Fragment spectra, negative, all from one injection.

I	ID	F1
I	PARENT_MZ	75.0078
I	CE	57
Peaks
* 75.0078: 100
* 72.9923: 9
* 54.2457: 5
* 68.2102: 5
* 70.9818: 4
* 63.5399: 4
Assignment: The ion is C2H3O3-. A better scan would help confirm this. Observed at 107 s.

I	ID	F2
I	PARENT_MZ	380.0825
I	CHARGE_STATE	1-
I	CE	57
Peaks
* 112.9848: 100 [C2F3O2-]
* 68.9948: 91 [CF3-]
* 352.2560: 16
* 312.1449: 13
* 196.1042: 13
* 149.1889: 12
* 183.1569: 12
* 118.1279: 11
Assignment: Likely Adenosine, Nc1ncnc2c1ncn2C1OC(CO)C(O)C1O (C10H13N5O4, [M+CF3COO]-). Another ion of the same compound would help confirm this. Confidence 0.73. Observed at 107 s.

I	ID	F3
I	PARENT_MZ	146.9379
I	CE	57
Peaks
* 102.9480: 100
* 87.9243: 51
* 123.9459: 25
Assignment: Reads as iron adduct ion (FeC2H3O4-). Confidence 0.96. Observed at 108 s.

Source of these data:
MS platform: Thermo Q Exactive HF hybrid Orbitrap
Study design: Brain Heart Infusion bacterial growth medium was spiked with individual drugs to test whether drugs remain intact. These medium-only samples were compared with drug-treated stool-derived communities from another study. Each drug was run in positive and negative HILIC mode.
Sample metadata: run type: medium control; medium: Brain Heart Infusion; material: bacterial growth medium; dose: 20 µM; treatment: Chlorpheniraminemaleate
Data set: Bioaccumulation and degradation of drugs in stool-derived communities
